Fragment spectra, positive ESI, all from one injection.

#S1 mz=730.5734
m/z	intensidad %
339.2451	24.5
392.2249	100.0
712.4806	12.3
Tentative composition C41H81NO7P+. A better scan would help confirm this. Retention time: 23.0 min.

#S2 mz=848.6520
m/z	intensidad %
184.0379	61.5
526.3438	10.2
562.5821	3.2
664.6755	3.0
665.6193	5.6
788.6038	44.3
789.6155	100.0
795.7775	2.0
Tentative composition C50H91NO7P+. A better scan would help confirm this. Retention time: 22.8 min.

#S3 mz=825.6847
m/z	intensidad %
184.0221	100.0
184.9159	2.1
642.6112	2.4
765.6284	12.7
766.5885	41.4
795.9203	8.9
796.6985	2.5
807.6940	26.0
Tentative composition C48H94N2O6P+. A better scan would help confirm this. Some main peaks are unassigned, so the spectrum may be mixed. Retention time: 22.8 min.

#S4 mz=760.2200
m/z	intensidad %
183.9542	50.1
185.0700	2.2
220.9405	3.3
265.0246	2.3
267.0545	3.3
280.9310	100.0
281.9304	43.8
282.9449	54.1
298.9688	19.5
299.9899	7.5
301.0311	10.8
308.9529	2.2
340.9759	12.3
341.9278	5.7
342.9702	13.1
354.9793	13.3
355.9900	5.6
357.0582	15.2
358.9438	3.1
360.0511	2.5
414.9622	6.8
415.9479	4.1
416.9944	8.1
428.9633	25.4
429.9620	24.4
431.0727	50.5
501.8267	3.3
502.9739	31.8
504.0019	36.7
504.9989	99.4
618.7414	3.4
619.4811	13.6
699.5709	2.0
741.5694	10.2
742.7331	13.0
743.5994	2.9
Likely siloxane background ion. A better scan would help confirm this. Confidence 0.93. Retention time: 22.9 min.

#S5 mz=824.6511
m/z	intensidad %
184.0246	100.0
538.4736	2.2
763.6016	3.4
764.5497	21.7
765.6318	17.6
Tentative composition C48H91NO7P+. A better scan would help confirm this. Retention time: 22.9 min.

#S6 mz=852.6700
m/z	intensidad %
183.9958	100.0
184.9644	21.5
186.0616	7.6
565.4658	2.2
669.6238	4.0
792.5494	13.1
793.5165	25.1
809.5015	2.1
Tentative composition C50H93NO7P+. What was isolated is the M+2 isotope of that ion. Retention time: 22.9 min.

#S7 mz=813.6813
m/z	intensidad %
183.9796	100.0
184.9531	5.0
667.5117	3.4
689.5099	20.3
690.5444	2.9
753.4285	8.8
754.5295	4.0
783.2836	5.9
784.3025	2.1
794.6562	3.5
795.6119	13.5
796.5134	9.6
Tentative composition C47H94N2O6P+. A better scan would help confirm this. Confidence 0.70. Retention time: 22.8 min.

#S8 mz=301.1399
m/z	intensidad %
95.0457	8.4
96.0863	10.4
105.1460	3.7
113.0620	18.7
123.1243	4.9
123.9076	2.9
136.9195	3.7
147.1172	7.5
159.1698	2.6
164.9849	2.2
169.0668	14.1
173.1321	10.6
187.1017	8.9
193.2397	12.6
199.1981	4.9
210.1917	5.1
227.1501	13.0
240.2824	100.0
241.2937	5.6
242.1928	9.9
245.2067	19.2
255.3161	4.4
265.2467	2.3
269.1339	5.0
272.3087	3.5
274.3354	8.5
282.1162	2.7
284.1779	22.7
Ion formula C16H22NaO4+; adduct and structure open. This ion alone may not settle the call. Retention time: 22.9 min.

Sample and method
MS platform: LTQ Velos ETD
Preparation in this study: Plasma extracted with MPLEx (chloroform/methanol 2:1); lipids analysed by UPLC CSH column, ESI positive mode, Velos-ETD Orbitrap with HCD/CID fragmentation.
Run type: pooled QC
Method: LC-MS/MS lipidomics, positive mode
Dataset: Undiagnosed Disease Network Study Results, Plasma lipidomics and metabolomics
